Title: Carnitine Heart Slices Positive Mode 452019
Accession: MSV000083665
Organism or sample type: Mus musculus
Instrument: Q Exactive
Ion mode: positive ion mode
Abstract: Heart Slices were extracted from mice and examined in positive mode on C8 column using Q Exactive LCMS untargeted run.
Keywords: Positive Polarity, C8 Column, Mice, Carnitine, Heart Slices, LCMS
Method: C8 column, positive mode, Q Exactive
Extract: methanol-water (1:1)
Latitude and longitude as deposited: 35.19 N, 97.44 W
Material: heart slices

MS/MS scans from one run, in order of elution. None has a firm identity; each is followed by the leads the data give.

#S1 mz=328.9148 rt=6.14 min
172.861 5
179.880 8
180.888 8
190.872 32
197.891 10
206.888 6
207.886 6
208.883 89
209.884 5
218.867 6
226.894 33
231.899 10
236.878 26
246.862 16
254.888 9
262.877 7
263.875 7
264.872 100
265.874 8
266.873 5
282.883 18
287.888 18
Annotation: Likely inorganic or metal-containing ion.

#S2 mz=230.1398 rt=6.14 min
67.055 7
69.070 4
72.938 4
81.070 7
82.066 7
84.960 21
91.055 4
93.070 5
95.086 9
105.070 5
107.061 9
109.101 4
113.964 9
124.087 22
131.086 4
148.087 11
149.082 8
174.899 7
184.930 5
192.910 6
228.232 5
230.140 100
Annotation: Best ion formula, uncertain: C12H16N5+.
Annotated peaks: 230.140 = precursor; 149.082 = C7H9N4+ (C5H7N lost); 148.087 = C8H10N3+ (C4H6N2 lost); 124.087 = C6H10N3+ (C6H6N2 lost); 109.101 = C8H13+ (C4H3N5 lost); 107.061 = C6H7N2+ (C6H9N3 lost); 105.070 = C8H9+ (C4H7N5 lost); 95.086 = C7H11+ (C5H5N5 lost); 93.070 = C7H9+ (C5H7N5 lost); 91.055 = C7H7+ (C5H9N5 lost); 82.066 = C5H8N+ (C7H8N4 lost); 81.070 = C6H9+ (C6H7N5 lost); 69.070 = C5H9+ (C7H7N5 lost); 67.055 = C5H7+ (C7H9N5 lost)

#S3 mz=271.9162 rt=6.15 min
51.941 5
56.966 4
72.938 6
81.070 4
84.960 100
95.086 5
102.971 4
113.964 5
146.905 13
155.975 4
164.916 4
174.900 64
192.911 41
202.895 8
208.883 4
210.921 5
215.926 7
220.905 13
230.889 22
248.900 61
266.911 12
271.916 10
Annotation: Likely inorganic or metal-containing ion.

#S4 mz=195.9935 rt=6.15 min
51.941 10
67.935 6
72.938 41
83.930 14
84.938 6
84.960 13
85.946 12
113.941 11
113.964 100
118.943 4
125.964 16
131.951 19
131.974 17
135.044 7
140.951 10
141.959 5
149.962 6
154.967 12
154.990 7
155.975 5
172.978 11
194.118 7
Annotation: Likely inorganic or metal-containing ion.

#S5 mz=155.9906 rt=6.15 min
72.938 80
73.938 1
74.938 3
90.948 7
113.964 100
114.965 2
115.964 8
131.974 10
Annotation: Likely inorganic or metal-containing ion.

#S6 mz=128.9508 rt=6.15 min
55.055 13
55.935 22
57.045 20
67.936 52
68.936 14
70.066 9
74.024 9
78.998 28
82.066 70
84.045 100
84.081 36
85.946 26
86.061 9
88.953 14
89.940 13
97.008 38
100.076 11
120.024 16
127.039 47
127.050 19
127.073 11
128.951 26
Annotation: Neutral losses: HNCO to 85.946. Formula: undetermined. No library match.

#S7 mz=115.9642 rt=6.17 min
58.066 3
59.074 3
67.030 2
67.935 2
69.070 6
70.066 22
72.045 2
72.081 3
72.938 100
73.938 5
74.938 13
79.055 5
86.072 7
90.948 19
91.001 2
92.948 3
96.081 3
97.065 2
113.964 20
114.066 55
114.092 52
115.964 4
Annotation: Formula: undetermined. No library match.

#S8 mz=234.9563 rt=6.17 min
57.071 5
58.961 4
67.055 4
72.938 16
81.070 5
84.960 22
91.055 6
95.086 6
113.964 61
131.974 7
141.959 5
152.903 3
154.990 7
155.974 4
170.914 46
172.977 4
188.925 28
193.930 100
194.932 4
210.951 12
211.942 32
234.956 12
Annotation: Likely inorganic or metal-containing ion.

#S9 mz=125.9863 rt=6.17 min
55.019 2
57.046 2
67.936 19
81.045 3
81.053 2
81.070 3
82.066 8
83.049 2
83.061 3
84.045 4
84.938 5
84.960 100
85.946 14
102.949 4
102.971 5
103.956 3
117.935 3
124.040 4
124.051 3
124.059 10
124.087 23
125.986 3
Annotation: Formula: undetermined. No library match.

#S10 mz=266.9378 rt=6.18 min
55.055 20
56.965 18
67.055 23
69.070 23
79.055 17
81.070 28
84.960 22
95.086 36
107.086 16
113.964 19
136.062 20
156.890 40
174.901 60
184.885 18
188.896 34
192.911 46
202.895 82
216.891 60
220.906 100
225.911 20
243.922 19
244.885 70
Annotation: Likely inorganic or metal-containing ion.

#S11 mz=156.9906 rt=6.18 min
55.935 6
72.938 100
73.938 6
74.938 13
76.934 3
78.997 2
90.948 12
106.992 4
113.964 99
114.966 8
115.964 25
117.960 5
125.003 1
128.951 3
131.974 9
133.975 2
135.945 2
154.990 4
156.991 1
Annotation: Likely inorganic or metal-containing ion.

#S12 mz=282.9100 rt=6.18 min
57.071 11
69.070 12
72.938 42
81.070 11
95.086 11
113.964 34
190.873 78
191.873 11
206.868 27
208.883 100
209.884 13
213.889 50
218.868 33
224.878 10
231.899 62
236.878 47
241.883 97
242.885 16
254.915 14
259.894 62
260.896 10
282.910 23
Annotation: Likely inorganic or metal-containing ion.

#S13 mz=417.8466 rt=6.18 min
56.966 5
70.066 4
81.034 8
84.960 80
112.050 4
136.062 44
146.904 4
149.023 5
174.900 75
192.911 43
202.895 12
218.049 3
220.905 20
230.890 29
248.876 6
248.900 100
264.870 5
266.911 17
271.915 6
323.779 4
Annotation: Likely inorganic or metal-containing ion.

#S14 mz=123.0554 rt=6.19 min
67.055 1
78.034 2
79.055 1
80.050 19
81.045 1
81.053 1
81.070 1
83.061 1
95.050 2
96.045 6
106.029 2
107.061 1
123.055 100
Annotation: Tentatively Nicotinamide, NC(=O)c1cccnc1 or a related isomer (C6H6N2O, [M+H]+).
Annotated peaks: 123.055 = precursor; 106.029 = C6H4NO+ (NH3 lost); 96.045 = C5H6NO+ (HCN lost); 80.050 = C5H6N+ (HNCO lost); 78.034 = C5H4N+ (CH3NO lost)
Candidates for C6H6N2O [M+H]+, with the chance of each: Nicotinamide, NC(=O)c1cccnc1 0.40; other 0.60

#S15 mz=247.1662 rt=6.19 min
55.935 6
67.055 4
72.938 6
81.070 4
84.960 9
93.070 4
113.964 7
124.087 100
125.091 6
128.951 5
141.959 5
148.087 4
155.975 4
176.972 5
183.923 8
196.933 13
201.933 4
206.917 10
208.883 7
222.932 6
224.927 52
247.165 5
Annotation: Best ion formula, uncertain: C12H19N6+.
Annotated peaks: 247.165 = precursor; 148.087 = C8H10N3+ (C4H9N3 lost); 124.087 = C6H10N3+ (C6H9N3 lost); 93.070 = C7H9+ (C5H10N6 lost); 81.070 = C6H9+ (C6H10N6 lost); 67.055 = C5H7+ (C7H12N6 lost)

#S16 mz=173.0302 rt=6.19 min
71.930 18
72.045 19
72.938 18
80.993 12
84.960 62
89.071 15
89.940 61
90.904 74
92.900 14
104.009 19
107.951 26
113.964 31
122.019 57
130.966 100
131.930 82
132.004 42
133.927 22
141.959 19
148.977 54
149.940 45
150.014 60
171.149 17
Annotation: Likely inorganic or metal-containing ion.

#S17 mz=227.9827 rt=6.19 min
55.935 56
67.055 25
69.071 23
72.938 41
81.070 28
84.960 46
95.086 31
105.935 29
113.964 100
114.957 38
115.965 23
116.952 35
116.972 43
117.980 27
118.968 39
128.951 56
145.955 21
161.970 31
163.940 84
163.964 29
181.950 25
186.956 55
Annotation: Likely inorganic or metal-containing ion.

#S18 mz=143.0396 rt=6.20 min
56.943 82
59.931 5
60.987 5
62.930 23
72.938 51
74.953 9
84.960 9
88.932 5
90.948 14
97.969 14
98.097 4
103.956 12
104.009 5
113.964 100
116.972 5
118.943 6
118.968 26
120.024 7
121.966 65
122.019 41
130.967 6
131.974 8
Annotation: Likely inorganic or metal-containing ion.

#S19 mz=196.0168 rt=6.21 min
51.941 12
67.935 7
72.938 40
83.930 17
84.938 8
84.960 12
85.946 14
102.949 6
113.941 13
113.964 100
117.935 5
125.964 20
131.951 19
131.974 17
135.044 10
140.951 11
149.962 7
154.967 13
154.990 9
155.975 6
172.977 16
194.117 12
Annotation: Likely inorganic or metal-containing ion.

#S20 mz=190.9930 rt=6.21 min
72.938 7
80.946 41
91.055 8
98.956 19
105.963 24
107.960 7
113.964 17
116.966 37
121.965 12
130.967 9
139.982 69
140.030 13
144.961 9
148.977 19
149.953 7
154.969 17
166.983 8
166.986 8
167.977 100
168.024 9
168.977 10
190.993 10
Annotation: Likely inorganic or metal-containing ion.

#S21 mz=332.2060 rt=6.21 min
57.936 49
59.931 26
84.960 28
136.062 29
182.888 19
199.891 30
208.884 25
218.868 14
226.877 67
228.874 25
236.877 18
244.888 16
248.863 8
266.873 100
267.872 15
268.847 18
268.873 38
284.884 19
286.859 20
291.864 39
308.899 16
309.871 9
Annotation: Best ion formula, uncertain: C16H30NO6+. The call may need more than this one scan. Much of the strong signal is not assigned to this ion.

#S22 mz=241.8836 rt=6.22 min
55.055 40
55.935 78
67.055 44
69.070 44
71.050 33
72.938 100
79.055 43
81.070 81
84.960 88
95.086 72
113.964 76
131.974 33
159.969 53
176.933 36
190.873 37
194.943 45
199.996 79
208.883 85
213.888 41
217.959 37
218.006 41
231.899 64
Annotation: Likely inorganic or metal-containing ion. This scan alone may not settle the call.
